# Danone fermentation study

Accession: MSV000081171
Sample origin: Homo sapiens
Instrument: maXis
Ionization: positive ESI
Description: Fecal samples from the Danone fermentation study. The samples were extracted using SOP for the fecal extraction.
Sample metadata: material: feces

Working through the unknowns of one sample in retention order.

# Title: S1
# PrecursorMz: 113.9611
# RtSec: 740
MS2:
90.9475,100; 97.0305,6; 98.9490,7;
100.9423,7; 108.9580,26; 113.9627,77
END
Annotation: Likely inorganic or metal-containing ion.

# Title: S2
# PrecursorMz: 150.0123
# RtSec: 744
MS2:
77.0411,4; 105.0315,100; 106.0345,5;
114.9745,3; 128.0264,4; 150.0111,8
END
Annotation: Ranked ion formulas (unconfirmed): C6H4N3S+, score 0.18. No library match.

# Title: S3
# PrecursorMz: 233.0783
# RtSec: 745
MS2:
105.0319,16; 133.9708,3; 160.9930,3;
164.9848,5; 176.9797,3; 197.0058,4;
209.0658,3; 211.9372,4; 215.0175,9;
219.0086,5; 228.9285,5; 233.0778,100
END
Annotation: Composition C11H14NaO4+; not identified further. This ion alone may not settle the call.

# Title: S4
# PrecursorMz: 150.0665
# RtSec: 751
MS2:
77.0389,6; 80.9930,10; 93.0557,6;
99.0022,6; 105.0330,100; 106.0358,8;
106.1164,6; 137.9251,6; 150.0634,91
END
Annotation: Composition C7H8N3O+; not identified further. This scan alone may not settle the call.

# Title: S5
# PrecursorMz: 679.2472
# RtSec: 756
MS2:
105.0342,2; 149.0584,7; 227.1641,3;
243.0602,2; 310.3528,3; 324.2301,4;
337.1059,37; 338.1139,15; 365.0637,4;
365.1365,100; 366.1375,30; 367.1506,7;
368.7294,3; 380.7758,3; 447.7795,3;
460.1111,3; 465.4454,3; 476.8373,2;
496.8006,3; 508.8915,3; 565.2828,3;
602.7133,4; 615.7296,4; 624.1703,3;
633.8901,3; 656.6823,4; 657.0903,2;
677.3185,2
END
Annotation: Ion formula probably C35H35N8O5S+. This scan alone may not settle the call.
Candidates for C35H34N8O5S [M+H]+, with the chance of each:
  [C-]#[N+]C(=Cc1cc2c(s1)-c1ccc(N(C)CCOC(=O)NCc3ccc(COc4nc(N)nc5nc[nH]c45)cc3)cc1C2(C)C)C(=O)OC, p=0.21
  COC(=O)C(C#N)=Cc1cc2c(s1)-c1ccc(N(C)CCOC(=O)NCc3ccc(COc4nc(N)nc5nc[nH]c45)cc3)cc1C2(C)C, p=0.10
  not listed, p=0.69

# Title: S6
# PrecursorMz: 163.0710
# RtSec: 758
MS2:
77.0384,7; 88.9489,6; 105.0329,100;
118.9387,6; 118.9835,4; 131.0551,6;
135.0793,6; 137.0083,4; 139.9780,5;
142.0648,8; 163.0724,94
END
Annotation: No formula scored well. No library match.

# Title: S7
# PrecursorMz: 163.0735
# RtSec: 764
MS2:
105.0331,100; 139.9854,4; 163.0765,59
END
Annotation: Ion C10H11O2+, likely [M+H]+ of C10H10O2; structure open.
Candidates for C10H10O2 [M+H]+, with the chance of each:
  Benzoylacetone, CC(=O)CC(=O)c1ccccc1, p=0.11
  1-hexa-1,3,5-triynoxybutan-2-ol, C#CC#CC#COCC(O)CC, p=0.11
  1-(7-methoxycyclohepta-1,3,4,6-tetraen-1-yl)ethanone, COC1=CC=C=CC=C1C(C)=O, p=0.11
  3-methyl-2,4-benzodioxepine, CC1OC=c2ccccc2=CO1, p=0.11
  Allyl benzoate, C=CCOC(=O)c1ccccc1, p=0.08
  not listed, p=0.48
Peaks:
  163.0765: C10H11O2+ precursor
  105.0331: C7H5O+

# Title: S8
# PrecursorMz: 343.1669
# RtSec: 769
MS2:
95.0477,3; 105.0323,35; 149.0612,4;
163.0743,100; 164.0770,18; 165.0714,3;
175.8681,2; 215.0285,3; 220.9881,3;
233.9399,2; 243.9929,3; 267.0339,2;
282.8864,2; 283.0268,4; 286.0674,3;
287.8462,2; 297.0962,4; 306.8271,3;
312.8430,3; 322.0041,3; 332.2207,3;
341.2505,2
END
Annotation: Ion C19H23N2O4+, likely [M+H]+ of C19H22N2O4; structure open. This scan alone may not settle the call.
Peaks:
  163.0743: C10H11O2+

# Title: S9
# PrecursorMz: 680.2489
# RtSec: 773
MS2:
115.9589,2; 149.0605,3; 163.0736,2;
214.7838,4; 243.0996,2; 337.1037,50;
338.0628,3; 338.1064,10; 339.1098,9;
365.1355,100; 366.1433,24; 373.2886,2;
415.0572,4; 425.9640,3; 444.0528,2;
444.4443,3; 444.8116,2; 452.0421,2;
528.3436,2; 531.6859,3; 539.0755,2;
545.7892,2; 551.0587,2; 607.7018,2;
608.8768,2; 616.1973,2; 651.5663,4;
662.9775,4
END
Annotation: Ion formula probably C35H35N8O5S+. The selected precursor is its M+1 isotope peak.

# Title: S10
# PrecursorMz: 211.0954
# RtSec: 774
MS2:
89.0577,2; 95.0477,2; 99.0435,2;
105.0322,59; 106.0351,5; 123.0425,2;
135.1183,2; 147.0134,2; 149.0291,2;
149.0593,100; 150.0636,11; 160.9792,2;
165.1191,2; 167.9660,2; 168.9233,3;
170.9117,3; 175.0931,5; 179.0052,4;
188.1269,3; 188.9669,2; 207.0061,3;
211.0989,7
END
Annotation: Likely 2-(2-Hydroxyethoxy)ethyl benzoate, O=C(OCCOCCO)c1ccccc1 (C11H14O4, [M+H]+). Class: Benzene and substituted derivatives. This scan alone may not settle the call.
Candidates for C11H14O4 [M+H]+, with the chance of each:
  2-(2-Hydroxyethoxy)ethyl benzoate, O=C(OCCOCCO)c1ccccc1, p=0.72
  not listed, p=0.28
Peaks:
  149.0593: C9H9O2+

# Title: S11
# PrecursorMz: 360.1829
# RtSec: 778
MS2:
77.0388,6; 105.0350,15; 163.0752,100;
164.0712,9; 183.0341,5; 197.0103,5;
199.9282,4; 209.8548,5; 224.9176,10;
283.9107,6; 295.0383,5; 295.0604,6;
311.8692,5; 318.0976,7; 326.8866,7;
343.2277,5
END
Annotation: [M+NH4]+ of C20H22O5; probably Di(propylene glycol) dibenzoate, CC(COCC(C)OC(=O)c1ccccc1)OC(=O)c1ccccc1 or a near isomer. This scan alone may not settle the call.
Candidates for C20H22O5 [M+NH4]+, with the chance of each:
  Di(propylene glycol) dibenzoate, CC(COCC(C)OC(=O)c1ccccc1)OC(=O)c1ccccc1, p=0.46
  2-(2-benzoyloxypropoxy)propyl benzoate, CC(COC(=O)c1ccccc1)OCC(C)OC(=O)c1ccccc1, p=0.19
  2-(1-benzoyloxypropan-2-yloxy)propyl benzoate, CC(COC(=O)c1ccccc1)OC(C)COC(=O)c1ccccc1, p=0.09
  3-(3-benzoyloxypropoxy)propyl benzoate, O=C(OCCCOCCCOC(=O)c1ccccc1)c1ccccc1, p=0.08
  not listed, p=0.18
Peaks:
  164.0712: C9H10NO2+
  163.0752: C10H11O2+
  77.0388: C6H5+
